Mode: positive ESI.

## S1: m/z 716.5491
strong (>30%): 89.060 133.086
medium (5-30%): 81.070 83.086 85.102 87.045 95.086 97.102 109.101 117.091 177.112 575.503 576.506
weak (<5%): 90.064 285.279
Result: [M+NH4]+ of C36H74O12; a weak lead is CCCCCCCCCCCCCCOCCOCCOCCOCCOCCOCCOCCOCCOCCOCCOCCO or something close to it. RT 5.8 min.
Structure candidates for C36H74O12 [M+NH4]+, most likely first: 52% CCCCCCCCCCCCCCOCCOCCOCCOCCOCCOCCOCCOCCOCCOCCOCCO; 48% none of these
Peak formulas, by exact mass: 177.112 = C8H17O4+; 133.086 = C6H13O3+; 117.091 = C6H13O2+; 109.101 = C8H13+; 97.102 = C7H13+; 95.086 = C7H11+; 89.060 = C4H9O2+; 87.045 = C4H7O2+; 85.102 = C6H13+; 83.086 = C6H11+; 81.070 = C6H9+

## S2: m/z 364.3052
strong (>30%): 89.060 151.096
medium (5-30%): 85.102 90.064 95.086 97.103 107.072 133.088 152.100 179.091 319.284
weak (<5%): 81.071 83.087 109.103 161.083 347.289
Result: Mass differences fit CH3NO to 319.284. Small ions: 95.086 C7H11+, 89.060 C4H9O2+, 85.102 C6H13+. Possible markers: 89.060 (polyethylene glycol unit). RT 5.7 min.

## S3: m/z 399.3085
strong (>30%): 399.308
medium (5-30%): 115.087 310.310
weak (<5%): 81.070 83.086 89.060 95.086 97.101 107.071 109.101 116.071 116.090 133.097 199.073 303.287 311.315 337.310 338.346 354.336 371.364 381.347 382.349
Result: Ion formula C21H44NaO5+; adduct and structure open. This ion alone may not settle the call. RT 5.7 min.

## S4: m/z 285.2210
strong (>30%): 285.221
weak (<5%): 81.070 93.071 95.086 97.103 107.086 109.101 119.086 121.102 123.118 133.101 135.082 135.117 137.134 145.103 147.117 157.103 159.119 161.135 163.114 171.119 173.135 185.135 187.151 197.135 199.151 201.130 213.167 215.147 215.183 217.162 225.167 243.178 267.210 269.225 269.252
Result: Ion formula C20H29O+; adduct and structure open. This scan alone may not settle the call. RT 5.7 min.

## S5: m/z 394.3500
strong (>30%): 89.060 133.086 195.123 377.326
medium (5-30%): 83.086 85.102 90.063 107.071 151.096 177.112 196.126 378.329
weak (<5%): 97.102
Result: Mass differences fit NH3 to 377.326. Small ions: 107.071 C4H11O3+, 89.060 C4H9O2+, 85.102 C6H13+, 83.086 C6H11+. Possible markers: 89.060 (polyethylene glycol unit). RT 5.7 min.

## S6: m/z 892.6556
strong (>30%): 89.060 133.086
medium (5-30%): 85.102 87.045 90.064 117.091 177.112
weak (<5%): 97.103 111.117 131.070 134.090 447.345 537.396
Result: [M+NH4]+ of C44H90O16; a weak lead is CCCCCCCCCCCCCCOCCOCCOCCOCCOCCOCCOCCOCCOCCOCCOCCOCCOCCOCCOCCO or something close to it. RT 5.7 min.
Structure candidates for C44H90O16 [M+NH4]+, most likely first: 33% CCCCCCCCCCCCCCOCCOCCOCCOCCOCCOCCOCCOCCOCCOCCOCCOCCOCCOCCOCCO; 67% none of these
Peak formulas, by exact mass: 177.112 = C8H17O4+; 133.086 = C6H13O3+; 131.070 = C6H11O3+; 117.091 = C6H13O2+; 111.117 = C8H15+; 89.060 = C4H9O2+; 87.045 = C4H7O2+; 85.102 = C6H13+

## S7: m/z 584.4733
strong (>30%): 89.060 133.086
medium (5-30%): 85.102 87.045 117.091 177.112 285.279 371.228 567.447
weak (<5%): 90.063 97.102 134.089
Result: [M+NH4]+ of C30H62O9; a weak lead is CCCCCCCCCCCCCCOCCOCCOCCOCCOCCOCCOCCOCCO or something close to it. RT 5.8 min.
Structure candidates for C30H62O9 [M+NH4]+, most likely first: 65% CCCCCCCCCCCCCCOCCOCCOCCOCCOCCOCCOCCOCCO; 35% none of these
Peak formulas, by exact mass: 177.112 = C8H17O4+; 133.086 = C6H13O3+; 117.091 = C6H13O2+; 97.102 = C7H13+; 89.060 = C4H9O2+; 87.045 = C4H7O2+; 85.102 = C6H13+

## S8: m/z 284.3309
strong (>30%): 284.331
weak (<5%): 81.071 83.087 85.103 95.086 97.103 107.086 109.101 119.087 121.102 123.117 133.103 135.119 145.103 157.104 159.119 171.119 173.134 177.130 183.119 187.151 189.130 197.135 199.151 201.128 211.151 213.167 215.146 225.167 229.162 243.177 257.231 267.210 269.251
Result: Best ion formula, uncertain: C19H42N+. This scan alone may not settle the call. RT 5.7 min.

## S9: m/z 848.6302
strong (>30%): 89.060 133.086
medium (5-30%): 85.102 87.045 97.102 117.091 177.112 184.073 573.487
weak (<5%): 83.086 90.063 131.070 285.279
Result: Likely formula C42H86O15 ([M+NH4]+, ion C42H90NO15+). RT 5.7 min.
Structure candidates for C42H86O15 [M+NH4]+, most likely first: 47% CCCCCCCCCCCCCCOCCOCCOCCOCCOCCOCCOCCOCCOCCOCCOCCOCCOCCOCCO; 53% none of these
Peak formulas, by exact mass: 184.073 = C9H12O4+•; 177.112 = C8H17O4+; 133.086 = C6H13O3+; 131.070 = C6H11O3+; 117.091 = C6H13O2+; 97.102 = C7H13+; 89.060 = C4H9O2+; 87.045 = C4H7O2+; 85.102 = C6H13+; 83.086 = C6H11+

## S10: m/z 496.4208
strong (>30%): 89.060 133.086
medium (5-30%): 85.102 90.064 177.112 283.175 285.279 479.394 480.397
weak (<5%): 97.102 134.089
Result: [M+NH4]+ of C26H54O7; a weak lead is 3,6,9,12,15,18-Hexaoxadotriacontan-1-ol, CCCCCCCCCCCCCCOCCOCCOCCOCCOCCOCCO or something close to it. Class: Organooxygen compounds. RT 5.8 min.
Structure candidates for C26H54O7 [M+NH4]+, most likely first: 59% 3,6,9,12,15,18-Hexaoxadotriacontan-1-ol, CCCCCCCCCCCCCCOCCOCCOCCOCCOCCOCCO; 41% none of these
Peak formulas, by exact mass: 97.102 = C7H13+; 85.102 = C6H13+

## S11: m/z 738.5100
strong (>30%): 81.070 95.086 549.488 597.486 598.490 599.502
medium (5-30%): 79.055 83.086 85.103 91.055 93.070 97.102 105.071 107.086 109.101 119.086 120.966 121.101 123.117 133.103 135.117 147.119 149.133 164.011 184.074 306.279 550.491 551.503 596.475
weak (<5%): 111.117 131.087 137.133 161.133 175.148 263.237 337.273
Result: Ion formula C41H73NO8P+; adduct and structure open. RT 5.7 min.
Peak formulas, by exact mass: 184.074 = C5H15NO4P+; 175.148 = C13H19+; 161.133 = C12H17+; 149.133 = C11H17+; 137.133 = C10H17+; 135.117 = C10H15+; 123.117 = C9H15+; 121.101 = C9H13+; 119.086 = C9H11+; 111.117 = C8H15+; 109.101 = C8H13+; 107.086 = C8H11+; 105.071 = C8H9+; 97.102 = C7H13+; 95.086 = C7H11+; 93.070 = C7H9+; 91.055 = C7H7+; 83.086 = C6H11+; 81.070 = C6H9+; 79.055 = C6H7+

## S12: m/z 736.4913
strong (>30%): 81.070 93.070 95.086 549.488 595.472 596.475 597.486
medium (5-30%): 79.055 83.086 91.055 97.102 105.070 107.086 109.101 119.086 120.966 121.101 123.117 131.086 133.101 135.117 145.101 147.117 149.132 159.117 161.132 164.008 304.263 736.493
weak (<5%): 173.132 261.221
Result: Likely the lipid PE 34:3 (C39H72NO8P, [M+Na]+). This ion alone may not settle the call. RT 5.7 min.
Peak formulas, by exact mass: 736.493 = C39H72NNaO8P+ precursor; 595.472 = C37H64NaO4+ (C2H8NO4P lost); 549.488 = C33H66NaO4+ (C6H6NO4P lost); 304.263 = C18H35NNaO+; 261.221 = C16H30NaO+; 164.008 = C6H5NaO4+•; 161.132 = C12H17+; 159.117 = C12H15+; 149.132 = C11H17+; 147.117 = C11H15+; 145.101 = C11H13+; 135.117 = C10H15+; 133.101 = C10H13+; 131.086 = C10H11+; 123.117 = C9H15+; 121.101 = C9H13+; 119.086 = C9H11+; 109.101 = C8H13+; 107.086 = C8H11+; 105.070 = C8H9+; 97.102 = C7H13+; 95.086 = C7H11+; 93.070 = C7H9+; 91.055 = C7H7+; 83.086 = C6H11+; 81.070 = C6H9+; 79.055 = C6H7+

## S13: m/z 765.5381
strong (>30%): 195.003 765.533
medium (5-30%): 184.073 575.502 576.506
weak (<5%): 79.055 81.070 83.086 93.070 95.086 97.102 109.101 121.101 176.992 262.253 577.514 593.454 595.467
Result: Best ion formula, uncertain: C38H78NaO13+. This ion alone may not settle the call. RT 5.7 min.

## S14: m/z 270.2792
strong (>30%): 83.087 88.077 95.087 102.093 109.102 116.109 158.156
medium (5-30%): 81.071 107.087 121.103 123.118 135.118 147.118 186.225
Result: Small ions: 88.077 C4H10NO+. RT 5.8 min.

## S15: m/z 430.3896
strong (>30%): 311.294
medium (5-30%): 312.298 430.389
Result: Best ion formula, uncertain: C25H52NO4+. This ion alone may not settle the call. RT 5.8 min.

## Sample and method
Instrument: Q-Exactive
Study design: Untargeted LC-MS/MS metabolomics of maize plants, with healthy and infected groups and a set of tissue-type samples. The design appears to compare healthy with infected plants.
Run type: blank
Method: Q-Exactive LC-MS/MS
Title: 3D-Maize I
MassIVE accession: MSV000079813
